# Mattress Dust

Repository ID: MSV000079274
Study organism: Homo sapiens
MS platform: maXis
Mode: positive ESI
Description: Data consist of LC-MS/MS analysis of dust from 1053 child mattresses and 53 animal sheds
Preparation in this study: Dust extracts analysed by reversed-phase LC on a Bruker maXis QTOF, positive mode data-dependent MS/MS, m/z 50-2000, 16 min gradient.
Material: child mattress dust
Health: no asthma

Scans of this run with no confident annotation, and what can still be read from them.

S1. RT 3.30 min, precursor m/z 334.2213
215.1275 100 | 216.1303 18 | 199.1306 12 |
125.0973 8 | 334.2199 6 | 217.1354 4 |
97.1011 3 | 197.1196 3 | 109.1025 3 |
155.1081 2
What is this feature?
Candidate ion formulas, none certain: C16H32NO6+, score 0.53. Assuming C16H32NO6+: assigned ions: 215.1275 C11H19O4+, 199.1306 C11H19O3+, 125.0973 C8H13O+. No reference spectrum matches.

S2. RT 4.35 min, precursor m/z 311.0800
156.0758 100 "C6H10N3O2+ (*Nc1cc(OC)nc(OC)n1)" | 108.0444 40 "C6H6NO+" | 156.0106 35 "C6H6NO2S+ (*S(=O)(=O)c1ccc(N)cc1)" |
311.0800 20 "precursor" | 173.0561 16 "C6H9N2O4+" | 154.0609 13 "C6H8N3O2+ (*Nc1cc(OC)nc(OC)n1)" |
141.0539 12 "C7H9O3+" | 245.1010 12 "C12H13N4O2+ (loss of H2O2S)" | 157.0803 11 |
218.0208 10
Best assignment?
Likely Sulfadimethoxine, COc1cc(NS(=O)(=O)c2ccc(N)cc2)nc(OC)n1 (C12H14N4O4S, [M+H]+).
Possible structures for C12H14N4O4S [M+H]+ (probability): Sulfadimethoxine, COc1cc(NS(=O)(=O)c2ccc(N)cc2)nc(OC)n1 (0.78); sulphamoprine, COc1cc(OC)nc(NS(=O)(=O)c2ccc(N)cc2)n1 (0.09); Sulfadoxine, COc1ncnc(NS(=O)(=O)c2ccc(N)cc2)c1OC (0.05); other (0.08)

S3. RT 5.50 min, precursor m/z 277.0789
165.0703 100 "C13H9+" | 241.1012 44 "C19H13+ (loss of HCl)" | 242.1071 24 |
199.0305 19 "C13H8Cl+ (loss of C6H6)" | 166.0727 11 | 239.0854 7 |
277.0774 6 "precursor" | 240.0919 6 | 201.0271 5 |
243.1115 3
What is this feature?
Likely (2-Chlorophenyl)diphenylmethanol, OC(c1ccccc1)(c1ccccc1)c1ccccc1Cl (C19H15ClO, [M+H-H2O]+). Likely class: Triphenyl compounds.
Possible structures for C19H15ClO [M+H-H2O]+ (probability): (2-Chlorophenyl)diphenylmethanol, OC(c1ccccc1)(c1ccccc1)c1ccccc1Cl (0.76); other (0.24)

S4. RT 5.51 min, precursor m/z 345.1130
165.0697 100 "C13H9+" | 277.0770 87 "C19H14Cl+ (*C(c1ccccc1)(c1ccccc1)c1ccccc1Cl)" | 242.1079 32 |
241.1001 30 "C19H13+" | 279.0746 22 | 199.0305 15 |
278.0805 14 | 166.0724 11 | 243.1117 6 |
201.0270 4
What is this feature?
Likely clotrimazole, Clc1ccccc1C(c1ccccc1)(c1ccccc1)n1ccnc1 (C22H17ClN2, [M+H]+).
Possible structures for C22H17ClN2 [M+H]+ (probability): clotrimazole, Clc1ccccc1C(c1ccccc1)(c1ccccc1)n1ccnc1 (0.85); TRA, Clc1ccccc1C(c1ccccc1)(c1ccccc1)n1cccn1 (0.09); other (0.06)

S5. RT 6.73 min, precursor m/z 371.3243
268.2609 100 "C17H34NO+" | 253.2138 54 "C16H29O2+" | 269.2663 18 |
254.2169 13 | 211.2032 4 | 95.0875 3 |
270.2661 3 | 135.1161 3 | 109.1012 2 |
144.1006 2
Annotation?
Tentative composition C21H43N2O3+.

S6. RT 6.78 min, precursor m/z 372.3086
253.2157 100 "C16H29O2+" | 268.2608 88 "C17H34NO+" | 269.2652 31 |
254.2187 16 | 255.2160 8 | 95.0866 6 "C7H11+" |
372.3116 6 "precursor" | 121.1009 5 "C9H13+" | 109.1002 5 "C8H13+" |
99.0417 5
What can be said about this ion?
Tentative composition C21H42NO4+.

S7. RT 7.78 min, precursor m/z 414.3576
295.2630 100 "C19H35O2+" | 296.2653 28 | 371.1670 16 |
414.3518 12 | 136.9225 10 | 154.9308 9 |
297.2650 7 | 369.1620 7 | 351.1486 6 |
333.1394 6
Which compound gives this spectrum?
Tentative composition C24H48NO4+.
Possible structures for C24H48NO4 [M]+ (probability): 2-(3-acetyloxyheptadecanoyloxy)ethyl-trimethylazanium, CCCCCCCCCCCCCCC(CC(=O)OCC[N+](C)(C)C)OC(C)=O (0.12); other (0.88)

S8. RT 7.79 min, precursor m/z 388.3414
283.2624 100 "C18H35O2+" | 132.1013 43 "C6H14NO2+" | 388.3423 29 "precursor" |
284.2656 27 | 255.2303 19 "C16H31O2+" | 269.2466 7 "C17H33O2+" |
150.1100 6
What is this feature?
[M+H]+ of C22H45NO4; a weak lead is 2-[bis(2-hydroxyethyl)amino]ethyl hexadecanoate, CCCCCCCCCCCCCCCC(=O)OCCN(CCO)CCO or something close to it.
Possible structures for C22H45NO4 [M+H]+ (probability): 2-[bis(2-hydroxyethyl)amino]ethyl hexadecanoate, CCCCCCCCCCCCCCCC(=O)OCCN(CCO)CCO (0.70); other (0.30)

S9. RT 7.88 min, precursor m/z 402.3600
283.2645 100 "C18H35O2+" | 284.2662 41 | 402.3575 13 "precursor" |
283.8148 3 | 285.2682 3
Best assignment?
Likely 2-hexadecanoyloxyethyl-bis(2-hydroxyethyl)-methylazanium, CCCCCCCCCCCCCCCC(=O)OCC[N+](C)(CCO)CCO or a close isomer (C23H48NO4, [M]+).
Possible structures (probability): 2-hexadecanoyloxyethyl-bis(2-hydroxyethyl)-methylazanium, CCCCCCCCCCCCCCCC(=O)OCC[N+](C)(CCO)CCO as [M]+ (0.70); 2-[2-[2-(methylamino)ethoxy]ethoxy]ethyl hexadecanoate, CCCCCCCCCCCCCCCC(=O)OCCOCCOCCNC as [M+H]+ (0.05); other (0.25)

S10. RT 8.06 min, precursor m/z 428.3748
309.2791 100 "C20H37O2+" | 310.2818 17 | 428.3731 11 "precursor" |
311.2837 2
What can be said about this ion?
[M]+ of C25H50NO4; a weak lead is CCCCCCCCC=CCCCCCCCC(=O)OCC[N+](C)(CCO)CCO or something close to it.
Possible structures for C25H50NO4 [M]+ (probability): CCCCCCCCC=CCCCCCCCC(=O)OCC[N+](C)(CCO)CCO (0.59); other (0.41)

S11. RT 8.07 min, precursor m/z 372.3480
283.2635 100 "C18H35O2+ (loss of C4H11NO)" | 284.2662 19 | 310.3100 16 "C20H40NO+ (loss of C2H6O2)" |
372.3476 6 "precursor" | 311.3133 4 | 354.3374 3 |
285.2694 2
What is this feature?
Ion C22H46NO3+, likely [M+H]+ of C22H45NO3; structure open.
Possible structures for C22H46NO3 [M]+ (probability): 2-hexadecanoyloxyethyl-(2-hydroxyethyl)-dimethylazanium, CCCCCCCCCCCCCCCC(=O)OCC[N+](C)(C)CCO (0.11); other (0.89)

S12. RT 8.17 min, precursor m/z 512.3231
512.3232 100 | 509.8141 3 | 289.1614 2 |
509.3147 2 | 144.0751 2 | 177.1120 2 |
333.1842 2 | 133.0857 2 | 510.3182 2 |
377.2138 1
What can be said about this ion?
Formula: undetermined. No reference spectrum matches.

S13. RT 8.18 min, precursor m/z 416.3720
297.2777 100 "C19H37O2+" | 298.2802 27 | 416.3731 10 "precursor" |
299.2834 5 | 309.2773 2
What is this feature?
Tentative composition C24H50NO4+.
Possible structures for C24H50NO4 [M]+ (probability): CCCCCCCCCCCCCCCCC(=O)OCC[N+](C)(CCO)CCO (in silico) (0.11); other (0.89)

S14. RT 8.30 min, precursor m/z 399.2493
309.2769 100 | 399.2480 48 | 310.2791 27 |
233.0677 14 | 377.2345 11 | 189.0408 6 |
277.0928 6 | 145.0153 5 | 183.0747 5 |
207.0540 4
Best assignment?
Tentative composition C18H40O7P+. This scan alone may not settle the call. Much of the strong signal is not assigned to this ion.

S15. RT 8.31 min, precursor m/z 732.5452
133.0851 100 | 177.1110 91 | 732.5441 78 "precursor" |
257.2457 42 "C16H33O2+" | 715.5176 41 "C36H75O13+ (loss of NH3)" | 301.2710 29 "C18H37O3+" |
169.1944 26 "C12H25+" | 221.1371 25 "C10H21O5+" | 213.2208 21 "C14H29O+" |
716.5169 17 "C35H74NO13+ (loss of CH4)"
What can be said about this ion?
Likely CCCCCCCCCCCCOCCOCCOCCOCCOCCOCCOCCOCCOCCOCCOCCOCCO or a close isomer (C36H74O13, [M+NH4]+). Likely class: Organooxygen compounds.
Possible structures for C36H74O13 [M+NH4]+ (probability): CCCCCCCCCCCCOCCOCCOCCOCCOCCOCCOCCOCCOCCOCCOCCOCCO (0.74); other (0.26)

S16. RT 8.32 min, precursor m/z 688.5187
133.0854 100 | 177.1111 59 | 688.5141 34 "precursor" |
671.4941 25 "C34H71O12+ (loss of NH3)" | 257.2449 20 "C16H33O2+" | 169.1933 19 "C12H25+" |
221.1368 17 "C10H21O5+" | 213.2196 15 "C14H29O+" | 672.4946 13 "C33H70NO12+ (loss of CH4)" |
301.2702 12 "C18H37O3+"
What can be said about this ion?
[M+NH4]+ of C34H70O12; a weak lead is CCCCCCCCCCCCOCCOCCOCCOCCOCCOCCOCCOCCOCCOCCOCCO or something close to it. Likely class: Organooxygen compounds.
Possible structures for C34H70O12 [M+NH4]+ (probability): CCCCCCCCCCCCOCCOCCOCCOCCOCCOCCOCCOCCOCCOCCOCCO (0.61); other (0.39)

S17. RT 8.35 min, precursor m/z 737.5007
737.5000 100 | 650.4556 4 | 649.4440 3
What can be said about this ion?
Likely CCCCCCCCCCCCOCCOCCOCCOCCOCCOCCOCCOCCOCCOCCOCCOCCO or a close isomer (C36H74O13, [M+Na]+). This ion alone may not settle the call.

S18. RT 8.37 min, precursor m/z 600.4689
133.0857 100 | 177.1111 88 | 583.4414 34 "C30H63O10+ (loss of NH3)" |
257.2465 30 "C16H33O2+" | 169.1940 27 "C12H25+" | 221.1371 23 "C10H21O5+" |
213.2200 23 "C14H29O+" | 600.4691 20 "precursor" | 415.2517 19 "C18H39O10+" |
301.2727 17 "C18H37O3+"
Identity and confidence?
[M+NH4]+ of C30H62O10; a weak lead is Polidocanol, CCCCCCCCCCCCOCCOCCOCCOCCOCCOCCOCCOCCOCCO or something close to it.
Possible structures for C30H62O10 [M+NH4]+ (probability): Polidocanol, CCCCCCCCCCCCOCCOCCOCCOCCOCCOCCOCCOCCOCCO (0.58); other (0.42)

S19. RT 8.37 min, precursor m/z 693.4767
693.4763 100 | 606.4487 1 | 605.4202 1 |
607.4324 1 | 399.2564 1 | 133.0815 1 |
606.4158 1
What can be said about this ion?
Composition C34H70NaO12+; not identified further. This ion alone may not settle the call.

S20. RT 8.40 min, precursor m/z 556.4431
133.0860 100 | 177.1120 82 | 539.4160 36 "C28H59O9+ (loss of NH3)" |
289.1847 22 | 371.2275 21 "C16H35O9+" | 169.1943 21 "C12H25+" |
257.2476 19 "C16H33O2+" | 213.2210 18 "C14H29O+" | 301.2715 14 "C18H37O3+" |
221.1384 12 "C10H21O5+"
What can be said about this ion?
[M+NH4]+ of C28H58O9; a weak lead is Octaethylene glycol monododecyl ether, CCCCCCCCCCCCOCCOCCOCCOCCOCCOCCOCCOCCO or something close to it. Likely class: Organooxygen compounds.
Possible structures for C28H58O9 [M+NH4]+ (probability): Octaethylene glycol monododecyl ether, CCCCCCCCCCCCOCCOCCOCCOCCOCCOCCOCCOCCO (0.59); other (0.41)

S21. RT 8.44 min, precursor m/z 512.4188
133.0862 100 | 177.1118 63 | 495.3913 32 "C26H55O8+ (loss of NH3)" |
327.2023 28 "C14H31O8+" | 169.1957 24 "C12H25+" | 267.1720 24 |
257.2472 16 "C16H33O2+" | 213.2200 15 "C14H29O+" | 283.1727 11 "C12H27O7+" |
301.2700 11
Annotation?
[M+NH4]+ of C26H54O8; a weak lead is Dodecylheptaglycol, CCCCCCCCCCCCOCCOCCOCCOCCOCCOCCOCCO or something close to it. Likely class: Organooxygen compounds.
Possible structures for C26H54O8 [M+NH4]+ (probability): Dodecylheptaglycol, CCCCCCCCCCCCOCCOCCOCCOCCOCCOCCOCCO (0.63); other (0.37)

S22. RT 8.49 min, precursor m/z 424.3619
133.0851 100 | 239.1490 64 "C10H23O6+" | 223.1441 49 |
177.1098 47 | 245.1556 37 | 195.1205 35 "C8H19O5+" |
407.3379 31 "C22H47O6+ (loss of NH3)" | 151.0961 19 "C6H15O4+" | 169.1933 19 "C12H25+" |
213.2192 18 "C14H29O+"
What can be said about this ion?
Likely Laureth-5, CCCCCCCCCCCCOCCOCCOCCOCCOCCO or a close isomer (C22H46O6, [M+NH4]+).
Possible structures for C22H46O6 [M+NH4]+ (probability): Laureth-5, CCCCCCCCCCCCOCCOCCOCCOCCOCCO (0.79); other (0.21)

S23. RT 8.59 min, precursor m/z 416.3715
311.2914 100 "C20H39O2+" | 132.1010 79 "C6H14NO2+" | 416.3715 26 "precursor" |
312.2955 23 | 283.2604 18 "C18H35O2+" | 114.0910 16 "C6H12NO+" |
150.1114 12 "C6H16NO3+" | 313.2930 5 | 133.1032 5 |
297.2739 5
What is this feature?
[M+H]+ of C24H49NO4; a weak lead is CCCCCCCCCCCCCCCCCC(=O)OCCN(CCO)CCO or something close to it.
Possible structures for C24H49NO4 [M+H]+ (probability): CCCCCCCCCCCCCCCCCC(=O)OCCN(CCO)CCO (0.62); other (0.38)

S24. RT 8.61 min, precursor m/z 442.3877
309.2778 100 "C20H37O2+" | 310.2806 22 | 442.3857 15 "precursor" |
323.2908 4 "C21H39O2+" | 109.1013 2
Best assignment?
Tentative composition C26H52NO4+. This scan alone may not settle the call.

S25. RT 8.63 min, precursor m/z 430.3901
311.2950 100 "C20H39O2+" | 312.2970 28 | 430.3883 12 "precursor" |
313.3000 3
What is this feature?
[M]+ of C25H52NO4; a weak lead is bis(2-hydroxyethyl)-methyl-(2-octadecanoyloxyethyl)azanium, CCCCCCCCCCCCCCCCCC(=O)OCC[N+](C)(CCO)CCO or something close to it.
Possible structures (probability): bis(2-hydroxyethyl)-methyl-(2-octadecanoyloxyethyl)azanium, CCCCCCCCCCCCCCCCCC(=O)OCC[N+](C)(CCO)CCO as [M]+ (0.62); 2-(2-prop-2-enoxyethoxy)ethyl octadecanoate, C=CCOCCOCCOC(=O)CCCCCCCCCCCCCCCCC as [M+NH4]+ (0.04); 2-[2-[2-(methylamino)ethoxy]ethoxy]ethyl octadecanoate, CCCCCCCCCCCCCCCCCC(=O)OCCOCCOCCNC as [M+H]+ (0.03); other (0.31)

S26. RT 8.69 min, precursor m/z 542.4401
215.1273 100 "C11H19O4+" | 283.2623 84 "C18H35O2+" | 542.4375 31 "precursor" |
284.2651 17 | 216.1307 13 | 285.2668 7 |
125.0947 6 "C8H13O+" | 171.0992 5 | 217.1331 4 |
107.0841 3
Which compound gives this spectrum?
Tentative composition C31H60NO6+.
Possible structures for C31H60NO6 [M]+ (probability): CCCCCCCCCCCCCCCC(=O)OCC[N+](C)(C)CCOC(=O)CCCCCCCC(=O)O (in silico) (0.15); other (0.85)

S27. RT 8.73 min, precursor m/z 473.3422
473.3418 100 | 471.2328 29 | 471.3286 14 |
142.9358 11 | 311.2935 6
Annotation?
Composition C24H50NaO7+; not identified further. This ion alone may not settle the call.

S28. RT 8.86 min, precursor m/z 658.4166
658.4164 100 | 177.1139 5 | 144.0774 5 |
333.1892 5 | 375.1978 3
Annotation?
Tentative composition C32H61NNaO11+. This ion alone may not settle the call.

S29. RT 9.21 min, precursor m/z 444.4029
311.2927 100 "C20H39O2+" | 312.2956 23 | 444.4019 10 "precursor" |
313.2986 2
What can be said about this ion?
Tentative composition C26H54NO4+.
Possible structures for C26H54NO4 [M]+ (probability): CCCCCCCCCCCCCCCCCC(=O)OCC[N+](C)(C)CCOCCO (in silico) (0.11); other (0.89)

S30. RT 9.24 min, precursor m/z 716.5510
177.1107 100 | 133.0852 87 | 716.5517 38 "precursor" |
197.2261 23 "C14H29+" | 699.5243 22 "C36H75O12+ (loss of NH3)" | 329.3052 21 "C20H41O3+" |
221.1374 21 "C10H21O5+" | 117.0907 17 "C6H13O2+" | 134.0889 15 |
285.2779 15 "C18H37O2+"
What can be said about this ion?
Ion C36H78NO12+, likely [M+NH4]+ of C36H74O12; structure open.
Possible structures for C36H74O12 [M+NH4]+ (probability): CCCCCCCCCCCCCCOCCOCCOCCOCCOCCOCCOCCOCCOCCOCCOCCO (0.43); other (0.57)
